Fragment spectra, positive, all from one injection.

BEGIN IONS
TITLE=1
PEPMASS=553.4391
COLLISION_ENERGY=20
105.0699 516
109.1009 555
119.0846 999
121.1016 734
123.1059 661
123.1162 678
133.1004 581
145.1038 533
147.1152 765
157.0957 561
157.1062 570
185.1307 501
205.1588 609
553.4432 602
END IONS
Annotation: Tentative composition C40H57O+. Much of the strong signal is not assigned to this ion. RT = 6.4 min

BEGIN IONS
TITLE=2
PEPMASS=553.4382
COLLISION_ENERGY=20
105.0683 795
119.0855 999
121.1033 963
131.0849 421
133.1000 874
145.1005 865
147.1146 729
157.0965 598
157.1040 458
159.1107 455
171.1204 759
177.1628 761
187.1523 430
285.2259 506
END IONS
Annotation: Tentatively beta-Cryptoxanthin, CC(C=CC=C(C)C=CC1=C(C)CCCC1(C)C)=CC=CC=C(C)C=CC=C(C)C=CC1=C(C)CC(O)CC1(C)C or a related isomer (C40H56O, [M+H]+). Much of the strong signal is not assigned to this ion. RT = 6.4 min

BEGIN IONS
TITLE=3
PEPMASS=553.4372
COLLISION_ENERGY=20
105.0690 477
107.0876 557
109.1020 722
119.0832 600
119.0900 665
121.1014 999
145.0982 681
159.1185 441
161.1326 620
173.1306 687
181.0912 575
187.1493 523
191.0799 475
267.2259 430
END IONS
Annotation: Tentative composition C40H57O+. Much of the strong signal is not assigned to this ion. RT = 6.3 min

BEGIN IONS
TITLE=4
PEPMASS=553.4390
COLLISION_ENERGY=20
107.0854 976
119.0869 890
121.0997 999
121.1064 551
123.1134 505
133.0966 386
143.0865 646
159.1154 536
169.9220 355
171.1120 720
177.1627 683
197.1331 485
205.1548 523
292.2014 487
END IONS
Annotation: Tentative composition C40H57O+. This scan alone may not settle the call. RT = 6.4 min

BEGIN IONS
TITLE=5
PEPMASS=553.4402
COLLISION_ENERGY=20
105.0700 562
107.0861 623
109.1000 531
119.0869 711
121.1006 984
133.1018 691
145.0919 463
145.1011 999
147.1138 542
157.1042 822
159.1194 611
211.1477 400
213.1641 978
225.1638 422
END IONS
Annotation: Tentative composition C40H57O+. This scan alone may not settle the call. RT = 6.4 min

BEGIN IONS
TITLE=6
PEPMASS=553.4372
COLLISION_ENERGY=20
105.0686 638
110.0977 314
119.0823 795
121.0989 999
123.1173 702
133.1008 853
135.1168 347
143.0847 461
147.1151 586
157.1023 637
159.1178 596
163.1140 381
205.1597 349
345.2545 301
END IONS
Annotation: Tentative composition C40H57O+. This scan alone may not settle the call. Much of the strong signal is not assigned to this ion. RT = 6.4 min

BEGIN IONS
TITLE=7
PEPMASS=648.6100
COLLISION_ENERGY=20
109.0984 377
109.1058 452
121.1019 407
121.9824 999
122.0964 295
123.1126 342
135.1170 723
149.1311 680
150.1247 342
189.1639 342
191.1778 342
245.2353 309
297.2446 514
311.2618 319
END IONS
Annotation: By mass alone: 122.0964 C8H12N+. RT = 6.4 min

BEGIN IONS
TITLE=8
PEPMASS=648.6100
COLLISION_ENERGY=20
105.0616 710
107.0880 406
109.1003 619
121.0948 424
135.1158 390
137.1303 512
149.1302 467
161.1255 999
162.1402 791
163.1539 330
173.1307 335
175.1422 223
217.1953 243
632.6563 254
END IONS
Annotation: By mass alone: 109.1003 C8H13+. RT = 6.4 min

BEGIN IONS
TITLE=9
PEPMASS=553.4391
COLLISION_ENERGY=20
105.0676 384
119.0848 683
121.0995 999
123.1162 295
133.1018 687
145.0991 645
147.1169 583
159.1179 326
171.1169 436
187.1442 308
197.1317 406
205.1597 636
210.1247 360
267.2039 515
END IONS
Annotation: Tentative composition C40H57O+. Much of the strong signal is not assigned to this ion. RT = 6.4 min

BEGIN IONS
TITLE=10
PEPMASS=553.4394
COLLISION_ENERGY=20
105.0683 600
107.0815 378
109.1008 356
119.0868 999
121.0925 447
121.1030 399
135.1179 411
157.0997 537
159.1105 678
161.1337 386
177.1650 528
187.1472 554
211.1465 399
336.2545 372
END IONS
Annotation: Tentative composition C40H57O+. This scan alone may not settle the call. RT = 6.4 min

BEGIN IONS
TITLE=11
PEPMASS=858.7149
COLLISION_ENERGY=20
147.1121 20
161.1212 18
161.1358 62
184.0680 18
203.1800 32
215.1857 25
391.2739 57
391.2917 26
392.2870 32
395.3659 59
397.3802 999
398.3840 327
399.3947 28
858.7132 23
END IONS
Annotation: Ion formula C53H96NO7+; adduct and structure open. This scan alone may not settle the call. RT = 6.3 min

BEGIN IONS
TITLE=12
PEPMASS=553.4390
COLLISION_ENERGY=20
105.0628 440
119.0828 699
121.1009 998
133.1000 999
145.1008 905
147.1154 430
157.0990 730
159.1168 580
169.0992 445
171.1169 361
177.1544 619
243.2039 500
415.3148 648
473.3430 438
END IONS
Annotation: Tentative composition C40H57O+. Much of the strong signal is not assigned to this ion. RT = 6.4 min

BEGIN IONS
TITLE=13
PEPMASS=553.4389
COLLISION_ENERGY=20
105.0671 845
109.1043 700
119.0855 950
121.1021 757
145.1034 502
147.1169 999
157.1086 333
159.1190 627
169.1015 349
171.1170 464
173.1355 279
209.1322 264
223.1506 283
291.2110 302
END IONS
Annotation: Tentative composition C40H57O+. Much of the strong signal is not assigned to this ion. RT = 6.3 min

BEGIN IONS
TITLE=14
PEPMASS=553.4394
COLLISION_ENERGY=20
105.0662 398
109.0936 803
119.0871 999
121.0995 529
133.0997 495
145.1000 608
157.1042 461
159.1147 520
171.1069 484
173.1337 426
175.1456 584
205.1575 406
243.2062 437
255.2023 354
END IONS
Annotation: Tentative composition C40H57O+. This scan alone may not settle the call. Much of the strong signal is not assigned to this ion. RT = 6.4 min

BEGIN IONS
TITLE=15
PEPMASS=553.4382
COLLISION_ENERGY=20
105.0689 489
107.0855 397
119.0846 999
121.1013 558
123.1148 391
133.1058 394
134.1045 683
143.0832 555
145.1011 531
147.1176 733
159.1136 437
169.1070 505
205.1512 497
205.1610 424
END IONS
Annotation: Tentative composition C40H57O+. Much of the strong signal is not assigned to this ion. RT = 6.4 min

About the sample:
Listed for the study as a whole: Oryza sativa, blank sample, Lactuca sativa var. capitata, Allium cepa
MS platform: Waters Xevo G2 Q-Tof
Sample: tissue: leaf, stem; growth med: soil (promix and vermiculite); organism: Corchorus olitorius
Data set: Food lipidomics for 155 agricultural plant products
